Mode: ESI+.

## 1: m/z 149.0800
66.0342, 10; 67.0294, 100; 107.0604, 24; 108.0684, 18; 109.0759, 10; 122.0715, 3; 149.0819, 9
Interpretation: C7H9N4+; most likely C7H8N4 as [M+H]+. No structure assigned. Confidence 0.89. RT = 613 s.
Assigned peaks: 66.0342 C4H4N+ loss of C3H5N3 | 67.0294 C3H3N2+ loss of C4H6N2 | 107.0604 C6H7N2+ loss of CH2N2 | 108.0684 C6H8N2+• | 109.0759 C6H9N2+ loss of CN2 | 149.0819 precursor

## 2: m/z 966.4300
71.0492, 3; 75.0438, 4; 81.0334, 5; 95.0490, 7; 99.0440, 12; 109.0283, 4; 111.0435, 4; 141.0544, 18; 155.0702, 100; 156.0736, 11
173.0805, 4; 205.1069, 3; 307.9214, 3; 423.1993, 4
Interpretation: Low-mass fragments fit 155.0702 C8H11O3+, 141.0544 C7H9O3+, 99.0440 C5H7O2+, 95.0490 C6H7O+, 81.0334 C5H5O+. No confident formula. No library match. RT = 342 s

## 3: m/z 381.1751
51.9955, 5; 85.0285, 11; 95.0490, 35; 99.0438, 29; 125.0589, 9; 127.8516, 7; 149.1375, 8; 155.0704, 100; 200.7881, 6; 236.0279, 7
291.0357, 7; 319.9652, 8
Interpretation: C16H29O10+; most likely C16H28O10 as [M+H]+. No structure assigned. Confidence 0.86. RT = 252 s.
Assigned peaks: 85.0285 C4H5O2+ | 95.0490 C6H7O+ | 99.0438 C5H7O2+ | 125.0589 C7H9O2+ | 155.0704 C8H11O3+

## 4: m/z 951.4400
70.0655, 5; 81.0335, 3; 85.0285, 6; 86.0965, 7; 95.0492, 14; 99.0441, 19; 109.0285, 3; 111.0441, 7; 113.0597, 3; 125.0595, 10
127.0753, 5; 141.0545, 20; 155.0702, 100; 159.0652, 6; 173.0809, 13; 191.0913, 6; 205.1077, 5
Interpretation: Low-mass fragments fit 159.0652 C7H11O4+, 155.0702 C8H11O3+, 141.0545 C7H9O3+, 127.0753 C7H11O2+, 125.0595 C7H9O2+, 111.0441 C6H7O2+, 99.0441 C5H7O2+, 95.0492 C6H7O+, 86.0965 C5H12N+, 85.0285 C4H5O2+, 70.0655 C4H8N+. No confident formula. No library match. RT = 320 s

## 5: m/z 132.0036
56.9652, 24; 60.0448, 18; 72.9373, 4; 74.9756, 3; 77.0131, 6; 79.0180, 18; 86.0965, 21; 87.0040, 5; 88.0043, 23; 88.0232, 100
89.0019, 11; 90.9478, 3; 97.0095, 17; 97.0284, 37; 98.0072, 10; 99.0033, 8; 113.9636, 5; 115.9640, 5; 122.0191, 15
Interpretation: No confident formula. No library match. RT = 248 s

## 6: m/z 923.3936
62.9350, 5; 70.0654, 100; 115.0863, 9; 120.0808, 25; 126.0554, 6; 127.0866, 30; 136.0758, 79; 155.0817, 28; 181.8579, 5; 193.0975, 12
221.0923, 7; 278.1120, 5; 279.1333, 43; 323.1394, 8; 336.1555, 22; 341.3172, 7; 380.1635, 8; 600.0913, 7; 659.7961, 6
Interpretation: C47H55N8O12+; most likely C47H54N8O12 as [M+H]+. No structure assigned. Confidence 0.88. RT = 195 s.
Assigned peaks: 70.0654 C4H8N+ | 115.0863 C5H11N2O+ | 120.0808 C8H10N+ | 126.0554 C6H8NO2+ | 127.0866 C6H11N2O+ | 136.0758 C8H10NO+ | 155.0817 C7H11N2O2+ | 193.0975 C10H13N2O2+ | 221.0923 C11H13N2O3+ | 279.1333 C14H19N2O4+ | 323.1394 C19H19N2O3+ | 341.3172 C20H41N2O2+

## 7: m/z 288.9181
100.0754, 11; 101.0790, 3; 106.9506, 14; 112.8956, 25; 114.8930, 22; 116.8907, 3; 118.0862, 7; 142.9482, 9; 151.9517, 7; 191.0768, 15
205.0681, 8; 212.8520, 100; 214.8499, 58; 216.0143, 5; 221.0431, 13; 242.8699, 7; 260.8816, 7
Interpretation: Likely inorganic or metal-containing ion. Confidence 0.65. RT = 14 s

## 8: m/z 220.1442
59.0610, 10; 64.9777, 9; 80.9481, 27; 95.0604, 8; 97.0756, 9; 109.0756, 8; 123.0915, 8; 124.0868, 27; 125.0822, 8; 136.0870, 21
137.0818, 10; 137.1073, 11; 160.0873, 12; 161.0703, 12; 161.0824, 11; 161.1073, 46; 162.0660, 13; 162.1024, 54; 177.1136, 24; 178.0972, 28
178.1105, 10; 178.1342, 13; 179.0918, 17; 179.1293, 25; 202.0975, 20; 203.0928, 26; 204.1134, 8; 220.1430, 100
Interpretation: C12H18N3O+; most likely C12H17N3O as [M+H]+. No structure assigned. Confidence 0.78. RT = 706 s.
Assigned peaks: 59.0610 C2H7N2+ loss of C10H11NO | 95.0604 C5H7N2+ loss of C7H11NO | 97.0756 C5H9N2+ loss of C7H9NO | 109.0756 C6H9N2+ loss of C6H9NO | 123.0915 C7H11N2+ loss of C5H7NO | 124.0868 C6H10N3+ loss of C6H8O | 136.0870 C7H10N3+ loss of C5H8O | 137.1073 C8H13N2+ loss of C4H5NO | 160.0873 C9H10N3+ loss of C3H8O | 161.0703 C9H9N2O+ loss of C3H9N | 161.1073 C10H13N2+ loss of C2H5NO | 162.0660 C8H8N3O+ loss of C4H10 | 162.1024 C9H12N3+ loss of C3H6O | 178.0972 C9H12N3O+ loss of C3H6 | 178.1105 C10H14N2O+• | 178.1342 C10H16N3+ loss of C2H2O | 204.1134 C11H14N3O+ loss of CH4 | 220.1430 precursor

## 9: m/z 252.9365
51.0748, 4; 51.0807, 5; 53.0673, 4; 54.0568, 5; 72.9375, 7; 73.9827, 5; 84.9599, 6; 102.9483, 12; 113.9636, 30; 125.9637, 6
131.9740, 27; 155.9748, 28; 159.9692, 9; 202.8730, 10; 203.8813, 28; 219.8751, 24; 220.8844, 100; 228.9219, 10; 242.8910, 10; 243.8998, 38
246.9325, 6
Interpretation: Likely inorganic or metal-containing ion. Confidence 0.80. RT = 737 s

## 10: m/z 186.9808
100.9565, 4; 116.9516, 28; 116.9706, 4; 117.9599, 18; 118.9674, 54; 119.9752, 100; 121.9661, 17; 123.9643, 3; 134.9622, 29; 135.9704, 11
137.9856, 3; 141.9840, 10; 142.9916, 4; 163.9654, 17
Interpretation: Likely inorganic or metal-containing ion. Confidence 0.80. RT = 582 s

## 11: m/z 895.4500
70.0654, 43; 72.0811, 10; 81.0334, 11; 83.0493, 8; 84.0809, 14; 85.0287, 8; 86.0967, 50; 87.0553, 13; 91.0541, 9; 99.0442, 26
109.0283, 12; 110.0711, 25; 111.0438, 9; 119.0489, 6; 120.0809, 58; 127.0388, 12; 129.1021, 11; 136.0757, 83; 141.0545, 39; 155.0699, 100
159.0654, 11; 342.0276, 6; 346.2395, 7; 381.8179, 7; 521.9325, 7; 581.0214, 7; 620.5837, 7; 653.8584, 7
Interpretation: Low-mass fragments fit 141.0545 C7H9O3+, 136.0757 C8H10NO+, 129.1021 C6H13N2O+, 127.0388 C6H7O3+, 120.0809 C8H10N+, 111.0438 C6H7O2+, 110.0711 C5H8N3+, 109.0283 C6H5O2+, 99.0442 C5H7O2+, 91.0541 C7H7+, 87.0553 C3H7N2O+, 86.0967 C5H12N+, 85.0287 C4H5O2+, 84.0809 C5H10N+, 83.0493 C5H7O+, 81.0334 C5H5O+, 72.0811 C4H10N+, 70.0654 C4H8N+. Often a marker: 136.0757 (tyrosine immonium), 120.0809 (phenylalanine immonium), 110.0711 (histidine immonium); isomers are possible. No confident formula. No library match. RT = 293 s

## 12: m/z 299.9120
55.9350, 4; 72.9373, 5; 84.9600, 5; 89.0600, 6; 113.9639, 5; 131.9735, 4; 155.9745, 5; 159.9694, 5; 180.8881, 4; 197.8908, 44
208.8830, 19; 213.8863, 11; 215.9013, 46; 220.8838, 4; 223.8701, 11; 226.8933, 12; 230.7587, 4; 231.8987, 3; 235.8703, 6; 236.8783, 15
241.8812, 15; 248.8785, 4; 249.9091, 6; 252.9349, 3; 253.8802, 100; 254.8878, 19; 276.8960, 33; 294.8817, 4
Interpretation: Likely inorganic or metal-containing ion. Confidence 0.80. RT = 720 s

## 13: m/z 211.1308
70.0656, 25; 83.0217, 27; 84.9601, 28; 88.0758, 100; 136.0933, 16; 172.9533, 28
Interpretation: Low-mass fragments fit 88.0758 C4H10NO+. No confident formula. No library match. RT = 101 s

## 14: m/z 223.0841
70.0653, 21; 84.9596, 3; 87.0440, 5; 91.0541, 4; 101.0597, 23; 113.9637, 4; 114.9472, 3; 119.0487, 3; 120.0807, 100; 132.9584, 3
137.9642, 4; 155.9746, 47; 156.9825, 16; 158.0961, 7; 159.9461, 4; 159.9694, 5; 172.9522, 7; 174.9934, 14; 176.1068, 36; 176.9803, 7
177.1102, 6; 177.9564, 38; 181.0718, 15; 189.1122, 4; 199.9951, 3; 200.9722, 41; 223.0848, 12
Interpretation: Ion formula C9H16KN2O2+; adduct and structure open. This ion alone may not settle the call. Much of the strong signal is not assigned to this ion. RT = 39 s

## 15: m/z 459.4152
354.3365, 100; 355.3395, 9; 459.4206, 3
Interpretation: Best ion formula, uncertain: C26H55N2O4+. Confidence 0.68. RT = 389 s.
Assigned peaks: 354.3365 C22H44NO2+ loss of C4H11NO2 | 459.4206 precursor

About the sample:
Organism or sample type: Homo sapiens
Acquired on: Q Exactive
Preparation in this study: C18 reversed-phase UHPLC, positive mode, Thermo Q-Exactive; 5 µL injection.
Time: 10:00
Method: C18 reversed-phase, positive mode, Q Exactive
Data set: SEED - - part 1 Jan 2018
Keywords: SEED, Human
Repository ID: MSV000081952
